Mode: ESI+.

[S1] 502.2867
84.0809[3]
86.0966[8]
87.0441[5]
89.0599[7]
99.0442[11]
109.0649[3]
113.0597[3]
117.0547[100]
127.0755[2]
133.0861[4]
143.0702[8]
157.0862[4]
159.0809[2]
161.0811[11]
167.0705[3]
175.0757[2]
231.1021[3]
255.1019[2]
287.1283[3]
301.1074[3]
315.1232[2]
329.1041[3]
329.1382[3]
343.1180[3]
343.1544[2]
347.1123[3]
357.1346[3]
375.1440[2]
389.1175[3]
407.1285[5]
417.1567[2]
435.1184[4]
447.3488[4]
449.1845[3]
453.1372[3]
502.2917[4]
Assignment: C21H44NO12+; most likely C21H40O12 as [M+NH4]+. No structure assigned. This scan alone may not settle the call. Eluted at 336 s.
Candidates for C21H40O12 [M+NH4]+, with the chance of each: COC(=O)CCOCCOCCOCCOCCOCCOCCOCCOCCC(=O)O (0.25); COC(=O)CCOCCOCCOCCOCCOCCOCCOCCOCC(=O)OC (0.13); CC(=O)OCCOCCOCCOCCOCCOCCOCCOCCOCCC(=O)O (0.06); other (0.56)
Peak assignments: 87.0441 C4H7O2+; 89.0599 C4H9O2+; 99.0442 C5H7O2+; 117.0547 C5H9O3+; 143.0702 C7H11O3+; 157.0862 C8H13O3+; 161.0811 C7H13O4+; 502.2917 C21H44NO12+ precursor

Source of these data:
Source given for the study: environmental samples
MS platform: Q Exactive
Run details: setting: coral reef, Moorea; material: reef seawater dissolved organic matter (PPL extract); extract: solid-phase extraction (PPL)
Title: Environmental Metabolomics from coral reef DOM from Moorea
